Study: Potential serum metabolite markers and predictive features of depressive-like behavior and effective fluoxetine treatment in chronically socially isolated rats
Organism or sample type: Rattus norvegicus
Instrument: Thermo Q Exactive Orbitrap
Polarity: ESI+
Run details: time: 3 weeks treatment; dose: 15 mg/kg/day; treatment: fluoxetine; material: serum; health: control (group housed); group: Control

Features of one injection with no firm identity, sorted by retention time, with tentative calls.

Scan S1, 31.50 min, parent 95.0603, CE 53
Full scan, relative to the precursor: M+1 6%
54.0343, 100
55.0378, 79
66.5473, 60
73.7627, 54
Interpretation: Ion formula C5H7N2+; adduct and structure open. Some main peaks are unassigned, so the spectrum may be mixed.

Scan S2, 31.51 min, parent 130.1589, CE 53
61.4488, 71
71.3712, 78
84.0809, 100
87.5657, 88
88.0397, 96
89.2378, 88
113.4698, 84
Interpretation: Tentative composition C8H20N+. This scan alone may not settle the call. Some main peaks are unassigned, so the spectrum may be mixed. The spectrum may be mixed.

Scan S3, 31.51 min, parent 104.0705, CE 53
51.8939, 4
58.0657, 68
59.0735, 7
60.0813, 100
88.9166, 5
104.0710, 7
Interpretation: C4H10NO2+; most likely C4H9NO2 as [M+H]+. No structure assigned. Estimated probability 0.74. The spectrum may be mixed.
Peak assignments: 58.0657: C3H8N+ | 60.0813: C3H10N+ | 104.0710: precursor

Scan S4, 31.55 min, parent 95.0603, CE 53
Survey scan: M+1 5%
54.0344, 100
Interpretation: Ion formula C5H7N2+; adduct and structure open. Estimated probability 1.00.
Peak assignments: 54.0344: C3H4N+

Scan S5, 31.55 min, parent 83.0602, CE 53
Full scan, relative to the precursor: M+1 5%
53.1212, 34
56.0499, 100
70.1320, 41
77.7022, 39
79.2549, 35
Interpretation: Ion formula C4H7N2+; adduct and structure open. This scan alone may not settle the call. Some main peaks are unassigned, so the spectrum may be mixed.

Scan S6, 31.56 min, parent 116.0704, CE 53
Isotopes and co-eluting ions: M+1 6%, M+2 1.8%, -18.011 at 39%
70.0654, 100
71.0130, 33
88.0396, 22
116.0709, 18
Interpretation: [M+H]+ of C5H9NO2; best candidate, uncertain: Proline, O=C(O)C1CCCN1. Likely class: Carboxylic acids and derivatives. Estimated probability 0.59.
Possible structures for C5H9NO2 [M+H]+ (probability): Proline, O=C(O)C1CCCN1: 0.59 | other: 0.41
Peak assignments: 70.0654: C4H8N+ | 71.0130: C3H3O2+ | 88.0396: C3H6NO2+ | 116.0709: precursor

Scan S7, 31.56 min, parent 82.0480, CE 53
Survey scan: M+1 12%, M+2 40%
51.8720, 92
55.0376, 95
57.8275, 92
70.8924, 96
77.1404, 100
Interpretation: Ion formula C4H5N2+; adduct and structure open. The selected precursor is its M+1 isotope peak.

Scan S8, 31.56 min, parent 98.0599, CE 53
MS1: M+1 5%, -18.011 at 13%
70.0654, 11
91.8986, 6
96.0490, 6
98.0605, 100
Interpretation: Ion formula C5H8NO+; adduct and structure open.

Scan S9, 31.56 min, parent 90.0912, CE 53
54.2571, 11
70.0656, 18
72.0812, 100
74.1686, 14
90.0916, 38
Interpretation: [M+H]+ of C4H11NO; a weak lead is Dimethylethanolamine, CN(C)CCO or something close to it. Estimated probability 0.52. The spectrum may be mixed.
Possible structures for C4H11NO [M+H]+ (probability): Dimethylethanolamine, CN(C)CCO: 0.45 | other: 0.55
Peak assignments: 72.0812: C4H10N+ | 90.0916: precursor

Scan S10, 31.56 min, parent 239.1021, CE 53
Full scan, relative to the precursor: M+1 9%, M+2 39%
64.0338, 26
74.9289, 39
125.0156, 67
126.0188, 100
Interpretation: Ion formula C13H17ClNO+; adduct and structure open. The selected precursor is its M+1 isotope peak.

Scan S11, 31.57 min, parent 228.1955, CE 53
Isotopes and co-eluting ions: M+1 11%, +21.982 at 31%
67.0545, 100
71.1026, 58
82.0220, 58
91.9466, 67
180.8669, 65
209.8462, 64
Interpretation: Tentative composition C13H26NO2+. Some main peaks are unassigned, so the spectrum may be mixed.

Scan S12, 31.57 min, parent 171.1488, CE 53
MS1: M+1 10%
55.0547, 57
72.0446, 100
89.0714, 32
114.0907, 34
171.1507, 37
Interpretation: C9H19N2O+; most likely C9H18N2O as [M+H]+. No structure assigned. Likely class: Organic carbonic acids and derivatives. Estimated probability 0.90.
Possible structures for C9H18N2O [M+H]+ (probability): 3-Cyclohexyl-1,1-dimethylurea, CN(C)C(=O)NC1CCCCC1: 0.28 | other: 0.72
Peak assignments: 55.0547: C4H7+ | 72.0446: C3H6NO+ | 89.0714: C3H9N2O+ | 114.0907: C6H12NO+ | 171.1507: precursor

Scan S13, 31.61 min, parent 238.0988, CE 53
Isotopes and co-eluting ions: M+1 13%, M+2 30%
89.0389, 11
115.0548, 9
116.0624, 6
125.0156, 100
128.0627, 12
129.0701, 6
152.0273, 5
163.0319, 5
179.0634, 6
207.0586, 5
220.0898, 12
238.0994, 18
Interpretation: Likely Ketamine, CNC1(c2ccccc2Cl)CCCCC1=O (C13H16ClNO, [M+H]+). Likely class: Benzene and substituted derivatives. Estimated probability 0.85.
Possible structures for C13H16ClNO [M+H]+ (probability): Ketamine, CNC1(c2ccccc2Cl)CCCCC1=O: 0.85 | 1-(2-chlorophenyl)-2-methyliminocyclohexan-1-ol, CN=C1CCCCC1(O)c1ccccc1Cl: 0.04 | other: 0.11
Peak assignments: 89.0389: C7H5+ | 115.0548: C9H7+ | 125.0156: C7H6Cl+ chlorobenzyl | 128.0627: C10H8+• | 129.0701: C10H9+ | 152.0273: C8H7ClN+ | 163.0319: C10H8Cl+ | 179.0634: C11H12Cl+ | 207.0586: C12H12ClO+ | 220.0898: C13H15ClN+ | 238.0994: precursor

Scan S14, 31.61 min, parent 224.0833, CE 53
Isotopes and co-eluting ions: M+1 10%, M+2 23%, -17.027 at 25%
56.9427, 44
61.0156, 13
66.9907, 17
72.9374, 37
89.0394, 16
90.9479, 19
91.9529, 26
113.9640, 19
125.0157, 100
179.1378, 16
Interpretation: Ion formula C12H15ClNO+; adduct and structure open. Some main peaks are unassigned, so the spectrum may be mixed.

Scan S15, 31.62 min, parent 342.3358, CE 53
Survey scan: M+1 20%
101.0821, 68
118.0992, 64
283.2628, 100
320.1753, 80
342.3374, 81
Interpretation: Tentative composition C21H44NO2+.

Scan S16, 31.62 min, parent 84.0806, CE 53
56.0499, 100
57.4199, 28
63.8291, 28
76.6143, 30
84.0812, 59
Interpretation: Ion formula C5H10N+; adduct and structure open. This scan alone may not settle the call. Estimated probability 0.98. The spectrum may be mixed.
Possible structures for C5H11NO [M+H-H2O]+ (probability): Prolinol, OCC1CCCN1: 0.22 | other: 0.78
Peak assignments: 56.0499: C3H6N+ | 84.0812: precursor
